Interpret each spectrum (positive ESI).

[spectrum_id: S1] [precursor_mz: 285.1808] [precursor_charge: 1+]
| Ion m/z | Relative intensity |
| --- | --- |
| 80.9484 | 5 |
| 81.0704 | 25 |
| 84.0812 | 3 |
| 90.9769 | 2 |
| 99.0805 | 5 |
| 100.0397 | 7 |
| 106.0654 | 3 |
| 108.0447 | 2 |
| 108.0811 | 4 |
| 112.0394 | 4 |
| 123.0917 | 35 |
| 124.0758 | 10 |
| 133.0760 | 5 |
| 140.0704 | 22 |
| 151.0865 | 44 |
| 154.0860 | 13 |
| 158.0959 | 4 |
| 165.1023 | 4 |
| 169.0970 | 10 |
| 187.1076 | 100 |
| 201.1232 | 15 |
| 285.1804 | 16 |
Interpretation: Ion formula probably C14H25N2O4+. Confidence 0.65. Elutes at 279 s.
Peak assignments: 285.1804 = precursor | 201.1232 = C9H17N2O3+ (C5H8O lost) | 187.1076 = C8H15N2O3+ (C6H10O lost) | 169.0970 = C8H13N2O2+ | 154.0860 = C8H12NO2+ | 151.0865 = C8H11N2O+ | 140.0704 = C7H10NO2+ | 133.0760 = C8H9N2+ | 124.0758 = C7H10NO+ | 123.0917 = C7H11N2+ | 112.0394 = C5H6NO2+ | 108.0811 = C7H10N+ | 100.0397 = C4H6NO2+ | 99.0805 = C6H11O+ | 81.0704 = C6H9+

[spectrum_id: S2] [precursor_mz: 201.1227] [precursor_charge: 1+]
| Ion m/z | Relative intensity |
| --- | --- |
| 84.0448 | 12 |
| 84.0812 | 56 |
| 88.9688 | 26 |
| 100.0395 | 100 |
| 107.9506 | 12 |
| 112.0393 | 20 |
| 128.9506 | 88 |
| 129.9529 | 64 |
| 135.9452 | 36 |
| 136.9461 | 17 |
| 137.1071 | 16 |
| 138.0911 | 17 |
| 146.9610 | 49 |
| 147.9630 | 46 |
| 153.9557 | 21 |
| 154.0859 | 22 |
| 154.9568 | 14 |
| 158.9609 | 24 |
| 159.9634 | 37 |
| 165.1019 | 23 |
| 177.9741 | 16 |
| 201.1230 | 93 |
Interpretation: Ion formula probably C9H17N2O3+. This spectrum alone may not be enough to confirm it. Some main peaks are unassigned, so the spectrum may be mixed. Elutes at 283 s.

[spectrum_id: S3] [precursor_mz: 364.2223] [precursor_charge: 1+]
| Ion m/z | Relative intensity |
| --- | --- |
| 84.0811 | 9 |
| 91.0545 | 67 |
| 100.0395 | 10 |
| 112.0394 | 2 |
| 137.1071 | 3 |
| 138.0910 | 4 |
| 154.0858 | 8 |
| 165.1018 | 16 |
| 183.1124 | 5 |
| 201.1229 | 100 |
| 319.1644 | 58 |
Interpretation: Ion formula probably C19H30N3O4+. Confidence 0.69. Elutes at 283 s.
Peak assignments: 201.1229 = C9H17N2O3+ | 183.1124 = C9H15N2O2+ | 165.1018 = C9H13N2O+ | 154.0858 = C8H12NO2+ | 100.0395 = C4H6NO2+ | 91.0545 = C7H7+ | 84.0811 = C5H10N+

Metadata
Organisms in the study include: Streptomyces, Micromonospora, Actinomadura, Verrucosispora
Acquired on: Q Exactive
Study design: Marine actinomycete strains isolated from sediments were cultured under identical conditions and their ethyl acetate crude extracts profiled by untargeted LC-MS/MS. The study compares metabolite profiles across strains and genera to assess the influence of taxonomy.
Medium: medium A1
Extract: ethyl acetate
Strain: PTE-084
Method: Q Exactive, C18, positive mode
Material: bacterial culture crude extract
Time: 7 days
Dataset: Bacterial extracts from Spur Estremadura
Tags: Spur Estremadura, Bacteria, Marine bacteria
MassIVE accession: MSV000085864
